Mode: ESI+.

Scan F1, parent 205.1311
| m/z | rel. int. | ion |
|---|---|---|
| 84.0443 | 25 | C4H6NO+ |
| 85.0285 | 100 | C4H5O2+ |
Assignment: Best ion formula, uncertain: C7H17N4O3+. A better scan would help confirm this. It comes off at 10.2 min. Collision energy 20.

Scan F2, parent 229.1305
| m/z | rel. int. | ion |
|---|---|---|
| 70.0652 | 100 | C4H8N+ |
| 71.0694 | 4 |  |
| 114.0668 | 21 | C4H8N3O+ (*N=C1N=C(O)C(C)N1) |
| 116.0722 | 8 | C5H10NO2+ (*CCCC(N)C(=O)O) |
| 132.0657 | 9 | C5H10NO3+ (loss of C4H7N3) |
| 166.0985 | 10 | C8H12N3O+ (loss of CH5NO2) |
| 170.0929 | 5 | C7H12N3O2+ (loss of C2H5NO) |
Assignment: [M+H]+ of C9H16N4O3, probably CC1NC(=NCCCC(N)C(=O)O)N=C1O. Likely class: Carboxylic acids and derivatives. It comes off at 10.1 min. Collision energy 20.
Possible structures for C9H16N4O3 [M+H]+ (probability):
  0.87 CC1NC(=NCCCC(N)C(=O)O)N=C1O
  0.13 not listed

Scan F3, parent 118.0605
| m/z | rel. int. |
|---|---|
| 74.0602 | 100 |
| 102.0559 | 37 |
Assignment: Best ion formula, uncertain: C3H8N3O2+. The spectrum may be mixed. It comes off at 10.2 min. Collision energy 20.

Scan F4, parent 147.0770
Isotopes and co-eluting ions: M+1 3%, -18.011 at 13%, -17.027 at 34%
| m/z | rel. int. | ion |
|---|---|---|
| 84.0446 | 100 | C4H6NO+ (loss of CH5NO2) |
| 102.0542 | 7 | C4H8NO2+ (loss of CH3NO) |
| 130.0508 | 27 | C5H8NO3+ (loss of NH3) |
Assignment: C5H10N2O3, seen as [M+H]+; assigned to Glutamine, NC(=O)CCC(N)C(=O)O. It comes off at 10.0 min. Collision energy 20.
Possible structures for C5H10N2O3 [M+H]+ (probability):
  0.91 Glutamine, NC(=O)CCC(N)C(=O)O
  0.09 not listed

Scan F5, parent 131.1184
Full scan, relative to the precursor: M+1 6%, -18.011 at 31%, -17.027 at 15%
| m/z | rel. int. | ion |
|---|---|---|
| 72.0449 | 35 | C3H6NO+ (loss of C3H9N) |
| 72.0806 | 100 | C4H10N+ (loss of C2H5NO) |
| 84.0444 | 34 |  |
| 86.0603 | 14 | C4H8NO+ (loss of C2H7N) |
| 90.0556 | 33 |  |
| 114.0916 | 53 | C6H12NO+ (loss of NH3) |
Assignment: [M+H]+ of C6H14N2O; best candidate, uncertain: N-acetylputrescine, CC(=O)NCCCCN. It comes off at 10.0 min. Collision energy 20.
Possible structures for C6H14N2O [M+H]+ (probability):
  0.59 N-acetylputrescine, CC(=O)NCCCCN
  0.41 not listed

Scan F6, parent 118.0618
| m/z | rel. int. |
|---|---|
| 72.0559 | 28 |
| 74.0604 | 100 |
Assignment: Likely formula C3H7N3O2 ([M+H]+, ion C3H8N3O2+). The spectrum may be mixed. It comes off at 10.2 min. Collision energy 20.

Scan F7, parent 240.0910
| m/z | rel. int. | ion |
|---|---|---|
| 83.0498 | 100 | C5H7O+ |
| 101.0599 | 79 | C5H9O2+ |
| 205.0521 | 84 | C8H13O4S+ (loss of H2O + NH3) |
Assignment: Best ion formula, uncertain: C8H18NO5S+. It comes off at 10.2 min. Collision energy 20.

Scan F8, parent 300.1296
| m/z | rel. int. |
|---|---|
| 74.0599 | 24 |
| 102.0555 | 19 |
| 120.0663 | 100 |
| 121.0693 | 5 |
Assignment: Mass differences fit C6H12O6 to 120.0663. Fragments with one fitting formula: 102.0555 C4H8NO2+, 74.0599 C3H8NO+. Candidate ion formulas, none certain: C10H22NO9+ 0.64; C14H22NO4S+ 0.09. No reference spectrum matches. It comes off at 10.0 min. Collision energy 20.

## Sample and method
Organism or sample type: Homo sapiens
Instrument: Bruker Impact II QqTOF
Material: serum
Method: HILIC; SeQuant ZIC-pHILIC Column; Bruker Impact II QqTOF
Clinical group: decompensated NAFLD-related cirrhosis
Sample: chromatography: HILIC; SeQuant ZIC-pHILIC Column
Data set: Cirrhosis-related metabolomics study
